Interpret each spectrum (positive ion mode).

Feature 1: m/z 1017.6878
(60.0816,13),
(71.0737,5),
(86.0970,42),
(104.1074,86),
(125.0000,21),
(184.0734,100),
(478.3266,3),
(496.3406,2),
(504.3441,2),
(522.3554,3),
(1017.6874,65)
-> Fragments with one fitting formula: 104.1074 C5H14NO+, 86.0970 C5H12N+. Possible markers: 104.1074 (choline). Eluted at 11.3 min.

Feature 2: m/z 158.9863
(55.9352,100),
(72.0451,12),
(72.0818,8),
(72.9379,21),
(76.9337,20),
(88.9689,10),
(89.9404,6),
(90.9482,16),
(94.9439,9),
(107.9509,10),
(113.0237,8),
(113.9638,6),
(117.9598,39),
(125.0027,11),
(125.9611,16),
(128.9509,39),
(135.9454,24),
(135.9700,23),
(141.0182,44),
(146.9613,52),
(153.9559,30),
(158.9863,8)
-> Likely inorganic or metal-containing ion. Confidence 0.80. Eluted at 11.1 min.

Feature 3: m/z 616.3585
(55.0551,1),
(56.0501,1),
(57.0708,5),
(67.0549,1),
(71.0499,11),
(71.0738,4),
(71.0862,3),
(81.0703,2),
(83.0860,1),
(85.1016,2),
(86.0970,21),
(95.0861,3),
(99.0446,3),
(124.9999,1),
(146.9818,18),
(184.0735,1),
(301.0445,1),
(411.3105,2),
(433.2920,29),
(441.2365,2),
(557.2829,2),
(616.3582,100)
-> The ion is C29H56NNaO9P+. Class: Glycerophospholipids. Confidence 0.99. Eluted at 11.9 min.
Fragment ions: 616.3582 precursor; 146.9818 C2H5NaO4P+; 99.0446 C5H7O2+; 95.0861 C7H11+; 86.0970 C5H12N+; 85.1016 C6H13+; 83.0860 C6H11+; 81.0703 C6H9+; 71.0862 C5H11+; 71.0499 C4H7O+; 67.0549 C5H7+; 57.0708 C4H9+; 56.0501 C3H6N+

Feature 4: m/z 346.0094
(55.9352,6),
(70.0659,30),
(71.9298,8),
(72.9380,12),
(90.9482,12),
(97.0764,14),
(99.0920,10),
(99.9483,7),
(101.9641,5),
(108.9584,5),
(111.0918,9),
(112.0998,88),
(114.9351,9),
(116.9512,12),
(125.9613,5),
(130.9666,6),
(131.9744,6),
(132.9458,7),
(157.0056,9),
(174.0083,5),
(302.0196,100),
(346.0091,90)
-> Likely iron adduct ion: FeC10H14N2O8+. Confidence 0.67. Eluted at 9.0 min.

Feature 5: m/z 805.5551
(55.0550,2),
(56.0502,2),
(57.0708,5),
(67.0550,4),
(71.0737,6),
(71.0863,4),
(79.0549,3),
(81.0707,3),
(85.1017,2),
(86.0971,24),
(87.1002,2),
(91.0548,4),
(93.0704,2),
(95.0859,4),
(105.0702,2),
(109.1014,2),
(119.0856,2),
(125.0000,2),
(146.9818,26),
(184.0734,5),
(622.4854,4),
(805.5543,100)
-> Probably PC 36:4, C44H80NO8P, as [M+Na]+. What was isolated is the M+1 isotope of that ion. Confidence 0.82. Eluted at 11.7 min.

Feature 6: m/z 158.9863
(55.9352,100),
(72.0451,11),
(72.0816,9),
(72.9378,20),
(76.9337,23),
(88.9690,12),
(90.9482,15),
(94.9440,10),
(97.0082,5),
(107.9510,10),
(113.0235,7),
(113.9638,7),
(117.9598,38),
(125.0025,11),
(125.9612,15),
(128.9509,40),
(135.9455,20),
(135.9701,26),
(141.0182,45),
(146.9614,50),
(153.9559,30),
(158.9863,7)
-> Likely inorganic or metal-containing ion. Confidence 0.80. Eluted at 11.6 min.

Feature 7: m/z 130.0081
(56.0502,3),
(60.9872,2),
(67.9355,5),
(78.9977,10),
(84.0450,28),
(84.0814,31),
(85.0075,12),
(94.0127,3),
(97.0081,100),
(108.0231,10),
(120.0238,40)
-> Likely aluminium adduct ion: AlC3H5NO3+. Confidence 0.52. Eluted at 8.6 min.

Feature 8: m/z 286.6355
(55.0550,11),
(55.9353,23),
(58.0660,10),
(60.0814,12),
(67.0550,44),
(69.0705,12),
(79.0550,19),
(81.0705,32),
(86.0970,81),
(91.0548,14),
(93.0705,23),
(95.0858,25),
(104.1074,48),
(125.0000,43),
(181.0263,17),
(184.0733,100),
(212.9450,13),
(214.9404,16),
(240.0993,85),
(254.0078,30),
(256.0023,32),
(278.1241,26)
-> Fragments with one fitting formula: 86.0970 C5H12N+, 81.0705 C6H9+, 79.0550 C6H7+, 69.0705 C5H9+, 67.0550 C5H7+, 60.0814 C3H10N+, 55.0550 C4H7+. Eluted at 10.2 min.

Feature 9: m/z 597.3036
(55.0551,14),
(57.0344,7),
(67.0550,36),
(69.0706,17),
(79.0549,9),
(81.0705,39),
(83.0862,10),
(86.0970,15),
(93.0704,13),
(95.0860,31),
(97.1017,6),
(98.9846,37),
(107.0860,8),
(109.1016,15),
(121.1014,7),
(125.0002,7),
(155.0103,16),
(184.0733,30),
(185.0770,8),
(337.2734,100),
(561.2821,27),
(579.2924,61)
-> Fragments with one fitting formula: 121.1014 C9H13+, 109.1016 C8H13+, 107.0860 C8H11+, 97.1017 C7H13+, 95.0860 C7H11+, 93.0704 C7H9+, 86.0970 C5H12N+, 83.0862 C6H11+, 81.0705 C6H9+, 79.0549 C6H7+, 69.0706 C5H9+, 67.0550 C5H7+. Eluted at 11.9 min.

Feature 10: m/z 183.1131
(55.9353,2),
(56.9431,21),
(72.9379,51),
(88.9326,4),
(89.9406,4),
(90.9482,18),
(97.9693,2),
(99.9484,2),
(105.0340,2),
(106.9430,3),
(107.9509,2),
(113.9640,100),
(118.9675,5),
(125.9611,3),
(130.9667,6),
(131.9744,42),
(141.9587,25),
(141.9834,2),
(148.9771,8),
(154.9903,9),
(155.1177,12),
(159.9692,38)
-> Likely inorganic or metal-containing ion. Confidence 0.80. Eluted at 9.7 min.

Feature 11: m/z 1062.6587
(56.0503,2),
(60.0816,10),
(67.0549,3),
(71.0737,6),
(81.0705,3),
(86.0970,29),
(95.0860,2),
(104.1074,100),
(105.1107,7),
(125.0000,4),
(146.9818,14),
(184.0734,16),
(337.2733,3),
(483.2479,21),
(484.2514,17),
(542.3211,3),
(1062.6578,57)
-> Ion formula probably C52H100N2NaO14P2+. What was isolated is the M+1 isotope of that ion. Confidence 0.78. Eluted at 10.2 min.

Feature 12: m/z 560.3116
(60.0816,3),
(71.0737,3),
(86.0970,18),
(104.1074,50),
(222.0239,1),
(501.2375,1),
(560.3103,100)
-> Probably LPC 18:1, C26H52NO7P, as [M+K]+. Confidence 0.88. Eluted at 11.2 min.
Fragment ions: 560.3103 precursor; 104.1074 C5H14NO+; 86.0970 C5H12N+; 60.0816 C3H10N+

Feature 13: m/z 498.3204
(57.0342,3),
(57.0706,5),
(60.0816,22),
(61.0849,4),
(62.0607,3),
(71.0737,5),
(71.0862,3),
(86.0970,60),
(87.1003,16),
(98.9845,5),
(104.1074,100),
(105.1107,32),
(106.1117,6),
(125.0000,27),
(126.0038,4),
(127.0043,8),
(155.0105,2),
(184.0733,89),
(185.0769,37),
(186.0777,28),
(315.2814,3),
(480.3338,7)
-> A weak lead: LPC 15:0;O, C23H48NO8P, [M+H]+. Confidence 0.80. Eluted at 11.0 min.
Fragment ions: 184.0733 C5H15NO4P+; 125.0000 C2H6O4P+; 104.1074 C5H14NO+; 98.9845 H4O4P+; 86.0970 C5H12N+; 60.0816 C3H10N+; 57.0706 C4H9+

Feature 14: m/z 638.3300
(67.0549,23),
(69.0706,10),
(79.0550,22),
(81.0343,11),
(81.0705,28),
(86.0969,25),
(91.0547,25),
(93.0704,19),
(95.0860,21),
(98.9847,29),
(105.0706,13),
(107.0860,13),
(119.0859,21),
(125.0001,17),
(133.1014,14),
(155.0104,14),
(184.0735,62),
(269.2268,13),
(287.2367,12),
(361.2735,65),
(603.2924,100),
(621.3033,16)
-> Ion formula probably C29H53NO12P+. Class: Glycerophospholipids. Confidence 0.89. Eluted at 11.9 min.
Fragment ions: 269.2268 C20H29+; 184.0735 C5H15NO4P+; 155.0104 C3H8O5P+; 133.1014 C10H13+; 125.0001 C2H6O4P+; 119.0859 C9H11+; 107.0860 C8H11+; 105.0706 C8H9+; 98.9847 H4O4P+; 95.0860 C7H11+; 93.0704 C7H9+; 91.0547 C7H7+; 81.0705 C6H9+; 81.0343 C5H5O+; 79.0550 C6H7+; 69.0706 C5H9+; 67.0549 C5H7+

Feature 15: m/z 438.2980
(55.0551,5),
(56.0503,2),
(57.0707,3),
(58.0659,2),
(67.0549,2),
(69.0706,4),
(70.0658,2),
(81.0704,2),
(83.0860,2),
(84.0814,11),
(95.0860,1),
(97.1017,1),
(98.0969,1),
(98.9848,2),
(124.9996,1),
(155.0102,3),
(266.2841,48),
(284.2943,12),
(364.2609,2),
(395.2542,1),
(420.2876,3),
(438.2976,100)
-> The ion is C21H45NO6P+. Eluted at 11.2 min.

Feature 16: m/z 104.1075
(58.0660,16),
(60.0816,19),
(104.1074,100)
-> The ion is C5H14NO+. Class: Organonitrogen compounds. A better scan would help confirm this. Confidence 0.98. Eluted at 10.2 min.
Fragment ions: 104.1074 precursor; 60.0816 C3H10N+; 58.0660 C3H8N+

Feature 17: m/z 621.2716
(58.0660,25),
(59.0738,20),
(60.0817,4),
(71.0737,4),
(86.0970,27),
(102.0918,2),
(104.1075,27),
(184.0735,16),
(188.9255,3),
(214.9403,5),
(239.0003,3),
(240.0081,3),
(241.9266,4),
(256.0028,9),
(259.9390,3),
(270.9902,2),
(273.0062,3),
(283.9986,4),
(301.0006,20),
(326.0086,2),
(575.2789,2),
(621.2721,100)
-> Fragments with one fitting formula: 104.1075 C5H14NO+, 102.0918 C5H12NO+, 86.0970 C5H12N+. Possible markers: 104.1075 (choline). Eluted at 11.3 min.

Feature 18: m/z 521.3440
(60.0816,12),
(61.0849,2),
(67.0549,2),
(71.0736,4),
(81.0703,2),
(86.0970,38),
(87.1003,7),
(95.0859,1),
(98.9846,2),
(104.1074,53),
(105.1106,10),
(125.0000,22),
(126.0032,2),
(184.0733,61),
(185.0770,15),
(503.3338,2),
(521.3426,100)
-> Ion formula probably C26H51NO7P+. What was isolated is the M+1 isotope of that ion. Confidence 0.62. Eluted at 10.6 min.

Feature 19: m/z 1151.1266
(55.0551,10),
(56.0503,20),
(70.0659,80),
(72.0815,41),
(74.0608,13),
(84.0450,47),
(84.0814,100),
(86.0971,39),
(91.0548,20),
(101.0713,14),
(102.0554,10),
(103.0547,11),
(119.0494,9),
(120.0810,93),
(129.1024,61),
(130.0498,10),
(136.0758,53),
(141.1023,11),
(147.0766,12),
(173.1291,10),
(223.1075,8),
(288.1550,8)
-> Fragments with one fitting formula: 173.1291 C8H17N2O2+, 147.0766 C5H11N2O3+, 136.0758 C8H10NO+, 130.0498 C5H8NO3+, 129.1024 C6H13N2O+, 120.0810 C8H10N+, 103.0547 C8H7+, 102.0554 C4H8NO2+, 101.0713 C4H9N2O+, 91.0548 C7H7+, 86.0971 C5H12N+, 84.0814 C5H10N+, 84.0450 C4H6NO+, 74.0608 C3H8NO+, 72.0815 C4H10N+, 70.0659 C4H8N+. Possible markers: 136.0758 (tyrosine immonium), 120.0810 (phenylalanine immonium), 91.0548 (benzyl or tropylium). Eluted at 8.6 min.

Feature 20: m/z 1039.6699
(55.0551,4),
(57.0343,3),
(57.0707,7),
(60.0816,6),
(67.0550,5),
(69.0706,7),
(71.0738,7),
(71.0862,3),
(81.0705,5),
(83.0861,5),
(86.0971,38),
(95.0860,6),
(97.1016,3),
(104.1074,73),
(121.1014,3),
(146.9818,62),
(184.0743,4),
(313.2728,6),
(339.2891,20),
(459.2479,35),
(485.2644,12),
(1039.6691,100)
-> Fragments with one fitting formula: 104.1074 C5H14NO+, 95.0860 C7H11+, 86.0971 C5H12N+, 83.0861 C6H11+, 81.0705 C6H9+, 69.0706 C5H9+, 67.0550 C5H7+, 57.0707 C4H9+. Possible markers: 104.1074 (choline). Eluted at 11.0 min.

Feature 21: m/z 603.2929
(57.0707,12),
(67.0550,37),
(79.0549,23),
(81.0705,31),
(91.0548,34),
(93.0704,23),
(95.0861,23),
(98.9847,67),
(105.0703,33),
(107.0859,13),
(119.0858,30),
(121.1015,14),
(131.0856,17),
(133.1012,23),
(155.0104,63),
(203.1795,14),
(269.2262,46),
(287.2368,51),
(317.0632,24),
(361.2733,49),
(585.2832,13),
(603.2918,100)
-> Ion formula probably C29H48O11P+. Confidence 0.69. Eluted at 11.9 min.
Fragment ions: 603.2918 precursor; 585.2832 C29H46O10P+; 317.0632 C9H18O10P+; 203.1795 C15H23+; 155.0104 C3H8O5P+; 133.1012 C10H13+; 131.0856 C10H11+; 121.1015 C9H13+; 119.0858 C9H11+; 107.0859 C8H11+; 105.0703 C8H9+; 98.9847 H4O4P+; 95.0861 C7H11+; 93.0704 C7H9+; 91.0548 C7H7+; 81.0705 C6H9+; 79.0549 C6H7+; 67.0550 C5H7+; 57.0707 C4H9+

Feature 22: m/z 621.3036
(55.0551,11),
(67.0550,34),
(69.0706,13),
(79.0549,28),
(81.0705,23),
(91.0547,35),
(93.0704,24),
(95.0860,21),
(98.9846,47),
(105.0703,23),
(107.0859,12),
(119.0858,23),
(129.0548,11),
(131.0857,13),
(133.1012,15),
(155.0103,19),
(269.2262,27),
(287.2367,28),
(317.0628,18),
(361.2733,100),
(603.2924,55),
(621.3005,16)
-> The ion is C29H50O12P+. Class: Glycerophospholipids. Confidence 0.99. Eluted at 11.9 min.
Fragment ions: 621.3005 precursor; 155.0103 C3H8O5P+; 133.1012 C10H13+; 131.0857 C10H11+; 129.0548 C6H9O3+; 119.0858 C9H11+; 107.0859 C8H11+; 105.0703 C8H9+; 98.9846 H4O4P+; 95.0860 C7H11+; 93.0704 C7H9+; 91.0547 C7H7+; 81.0705 C6H9+; 79.0549 C6H7+; 69.0706 C5H9+; 67.0550 C5H7+; 55.0551 C4H7+

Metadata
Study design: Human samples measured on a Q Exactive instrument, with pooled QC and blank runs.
Run type: pooled QC
Method: Q Exactive
Title: data grenoble-08-06-2020-blabla
Accession: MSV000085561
